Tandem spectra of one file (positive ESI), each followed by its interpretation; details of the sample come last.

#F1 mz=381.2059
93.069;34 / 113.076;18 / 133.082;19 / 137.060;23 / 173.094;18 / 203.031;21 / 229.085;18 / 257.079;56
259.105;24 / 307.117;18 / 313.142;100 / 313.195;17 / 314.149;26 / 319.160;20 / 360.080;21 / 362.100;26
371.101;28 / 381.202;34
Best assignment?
Ion formula probably C24H29O4+. Some main peaks are unassigned, so the spectrum may be mixed. RT 9.6 min.

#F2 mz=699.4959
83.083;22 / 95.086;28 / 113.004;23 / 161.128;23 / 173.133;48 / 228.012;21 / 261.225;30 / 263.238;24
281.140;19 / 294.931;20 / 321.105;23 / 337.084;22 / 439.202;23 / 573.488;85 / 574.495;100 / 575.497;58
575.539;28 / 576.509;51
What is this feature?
[M+H]+ of C39H71O8P; probably CCCCCC=CCC=CCCCCCCCC(=O)OC(COC(=O)CCCCCCCC=CCCCCCC)COP(=O)(O)OCC or a near isomer. RT 9.6 min.

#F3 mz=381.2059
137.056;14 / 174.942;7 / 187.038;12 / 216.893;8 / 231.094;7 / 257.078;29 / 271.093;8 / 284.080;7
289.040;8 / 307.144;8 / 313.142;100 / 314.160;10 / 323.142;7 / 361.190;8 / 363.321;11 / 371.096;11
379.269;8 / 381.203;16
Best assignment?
Ion formula probably C24H29O4+. (p = 0.57). RT 9.6 min.
Peaks: 187.038 C11H7O3+ | 313.142 C19H21O4+ | 381.203 C24H29O4+ (precursor)
Possible structures for C24H28O4 [M+H]+ (probability): 0.11 Ponfolin, C=CC(C)(C)Oc1c2c(c(C(C)(C)C=C)c3oc(=O)ccc13)OC(C)(C)C=C2 | 0.06 CCC(C)=CCC=C(C)Cc1c(O)cc(C=Cc2ccc(O)cc2O)cc1O | 0.83 not listed

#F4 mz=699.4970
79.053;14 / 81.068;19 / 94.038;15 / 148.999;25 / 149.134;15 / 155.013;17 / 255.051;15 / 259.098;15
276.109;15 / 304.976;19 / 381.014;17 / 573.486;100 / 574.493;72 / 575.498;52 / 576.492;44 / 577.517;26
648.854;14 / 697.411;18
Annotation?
Ion formula probably C39H72O8P+. RT 9.6 min.

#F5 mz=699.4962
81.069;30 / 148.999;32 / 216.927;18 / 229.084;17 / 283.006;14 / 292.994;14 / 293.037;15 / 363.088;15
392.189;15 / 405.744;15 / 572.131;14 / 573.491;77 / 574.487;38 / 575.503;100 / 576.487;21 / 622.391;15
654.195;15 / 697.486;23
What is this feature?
The ion is C39H72O8P+. RT 9.6 min.

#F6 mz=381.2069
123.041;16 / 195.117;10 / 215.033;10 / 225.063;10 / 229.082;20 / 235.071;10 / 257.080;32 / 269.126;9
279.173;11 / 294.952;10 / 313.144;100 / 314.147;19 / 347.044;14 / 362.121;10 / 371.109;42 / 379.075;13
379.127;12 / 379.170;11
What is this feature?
Ion formula probably C24H29O4+. A better scan would help confirm this. RT 9.6 min.

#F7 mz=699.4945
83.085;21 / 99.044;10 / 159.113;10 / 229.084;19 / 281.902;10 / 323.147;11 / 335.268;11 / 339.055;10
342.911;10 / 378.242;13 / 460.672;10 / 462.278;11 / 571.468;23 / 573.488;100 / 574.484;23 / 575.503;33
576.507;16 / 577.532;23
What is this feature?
Ion formula probably C39H72O8P+. (p = 0.74). RT 9.6 min.
Peaks: 83.085 C6H11+ | 99.044 C5H7O2+ | 229.084 C7H18O6P+ | 378.242 C22H34O5+• | 573.488 C37H65O4+ | 575.503 C37H67O4+
Possible structures for C39H71O8P [M+H]+ (probability): 0.12 CCCCC=CCC=CCCCCCCCC(=O)OC(COC(=O)CCCCCCCC=CCCCCCCC)COP(=O)(O)OCC | 0.09 CCC=CCC=CCC=CCCCCCCCC(=O)OC(COC(=O)CCCCCCCCCCCCCCC)COP(=O)(O)OCC | 0.06 CCCCCC=CCC=CCCCCCCCC(=O)OC(COC(=O)CCCCCCCC=CCCCCCC)COP(=O)(O)OCC | 0.06 CCCC=CCCCCCCCC(=O)OCC(COP(=O)(O)OCC)OC(=O)CCCCCCCCCC=CCC=CCCCCCC | 0.04 CCCC=CCC=CCCCCCCCC(=O)OC(COC(=O)CCCCCCCC=CCCCCCCCC)COP(=O)(O)OCC | 0.63 not listed

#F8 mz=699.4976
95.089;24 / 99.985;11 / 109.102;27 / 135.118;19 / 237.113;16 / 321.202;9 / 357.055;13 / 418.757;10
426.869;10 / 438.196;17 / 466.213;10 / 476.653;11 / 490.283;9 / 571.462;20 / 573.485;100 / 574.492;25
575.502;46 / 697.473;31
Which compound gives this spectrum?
Ion formula probably C39H72O8P+. (p = 0.81). RT 9.6 min.
Peaks: 109.102 C8H13+ | 135.118 C10H15+ | 237.113 C13H17O4+ | 573.485 C37H65O4+ | 575.502 C37H67O4+
Possible structures for C39H71O8P [M+H]+ (probability): 0.10 CCC=CCC=CCC=CCCCCCCCC(=O)OC(COC(=O)CCCCCCCCCCCCCCC)COP(=O)(O)OCC | 0.09 CCCC=CCCCCCCCC(=O)OCC(COP(=O)(O)OCC)OC(=O)CCCCCCCCCC=CCC=CCCCCCC | 0.07 CCCCC=CCC=CCCCCCCCC(=O)OC(COC(=O)CCCCCCCC=CCCCCCCC)COP(=O)(O)OCC | 0.06 CCCCC=CCCCCCCCC(=O)OCC(COP(=O)(O)OCC)OC(=O)CCCCCCCCCC=CCC=CCCCCC | 0.05 CCCCCC=CCCCCCCCC(=O)OCC(COP(=O)(O)OCC)OC(=O)CCCCCCCC=CCC=CCCCCCC | 0.63 not listed

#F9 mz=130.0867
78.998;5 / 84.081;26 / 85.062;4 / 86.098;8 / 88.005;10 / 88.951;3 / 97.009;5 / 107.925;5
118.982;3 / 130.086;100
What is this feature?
Likely formula C6H11NO2 ([M+H]+, ion C6H12NO2+). RT 9.6 min.

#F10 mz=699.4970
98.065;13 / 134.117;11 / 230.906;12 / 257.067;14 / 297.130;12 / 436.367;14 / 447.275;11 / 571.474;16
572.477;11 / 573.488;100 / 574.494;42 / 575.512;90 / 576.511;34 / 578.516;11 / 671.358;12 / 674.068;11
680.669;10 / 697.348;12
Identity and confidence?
[M+H]+ of C39H71O8P; probably CCC=CCC=CCC=CCCCCCCCC(=O)OC(COC(=O)CCCCCCCCCCCCCCC)COP(=O)(O)OCC or a near isomer. (p = 0.74). RT 9.7 min.
Peaks: 571.474 C37H63O4+ | 572.477 C37H64O4+• | 573.488 C37H65O4+ | 574.494 C37H66O4+• | 576.511 C37H68O4+•
Possible structures for C39H71O8P [M+H]+ (probability): 0.10 CCC=CCC=CCC=CCCCCCCCC(=O)OC(COC(=O)CCCCCCCCCCCCCCC)COP(=O)(O)OCC | 0.09 CCC=CCC=CCC=CCCCCCCCCCC(=O)OC(COC(=O)CCCCCCCCCCCCC)COP(=O)(O)OCC | 0.07 CCCCC=CCC=CCCCCCCCC(=O)OC(COC(=O)CCCCCCCC=CCCCCCCC)COP(=O)(O)OCC | 0.07 CCCC=CCCCCCCCC(=O)OCC(COP(=O)(O)OCC)OC(=O)CCCCCCCCCC=CCC=CCCCCCC | 0.05 CCCCC=CCCCCCCCC(=O)OCC(COP(=O)(O)OCC)OC(=O)CCCCCCCCCC=CCC=CCCCCC | 0.62 not listed

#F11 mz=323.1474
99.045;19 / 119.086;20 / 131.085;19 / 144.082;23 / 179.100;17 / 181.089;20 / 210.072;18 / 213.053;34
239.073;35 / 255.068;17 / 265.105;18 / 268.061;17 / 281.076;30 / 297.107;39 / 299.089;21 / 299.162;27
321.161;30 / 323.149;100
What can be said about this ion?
Fragments with one fitting formula: 131.085 C10H11+, 119.086 C9H11+, 99.045 C5H7O2+. RT 9.7 min.

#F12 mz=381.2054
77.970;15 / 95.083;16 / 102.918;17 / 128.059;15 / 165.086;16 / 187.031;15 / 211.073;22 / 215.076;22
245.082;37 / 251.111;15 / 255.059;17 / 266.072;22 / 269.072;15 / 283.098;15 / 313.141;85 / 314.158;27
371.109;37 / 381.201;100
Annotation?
Neutral losses: C5H8 to 313.141. RT 9.7 min.

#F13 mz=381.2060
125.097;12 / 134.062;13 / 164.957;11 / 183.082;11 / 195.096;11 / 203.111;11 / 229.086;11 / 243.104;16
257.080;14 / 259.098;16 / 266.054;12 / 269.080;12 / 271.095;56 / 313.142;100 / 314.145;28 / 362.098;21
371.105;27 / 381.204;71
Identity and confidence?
Ion formula probably C24H29O4+. (p = 0.59). RT 9.7 min.
Peaks: 229.086 C14H13O3+ | 257.080 C15H13O4+ | 259.098 C15H15O4+ | 269.080 C16H13O4+ | 271.095 C16H15O4+ | 313.142 C19H21O4+ | 381.204 C24H29O4+ (precursor)

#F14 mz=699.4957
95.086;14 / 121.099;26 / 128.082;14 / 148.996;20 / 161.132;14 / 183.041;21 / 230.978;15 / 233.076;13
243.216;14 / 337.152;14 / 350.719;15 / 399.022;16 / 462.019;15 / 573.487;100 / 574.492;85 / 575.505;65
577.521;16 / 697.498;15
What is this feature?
Likely formula C39H71O8P ([M+H]+, ion C39H72O8P+). RT 9.7 min.

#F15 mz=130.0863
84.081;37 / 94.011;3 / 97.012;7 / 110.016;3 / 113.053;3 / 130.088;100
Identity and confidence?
Neutral losses: CH2O2 to 84.081. Fragments with one fitting formula: 84.081 C5H10N+. Commonly read as 84.081 (lysine or pipecolate immonium), though other structures fit. Tentative formulas, best first: C6H12NO2+, score 0.20. RT 9.7 min.

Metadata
MS platform: maXis 4G
Run details: method: maXis 4G LC-MS; run type: blank
Study: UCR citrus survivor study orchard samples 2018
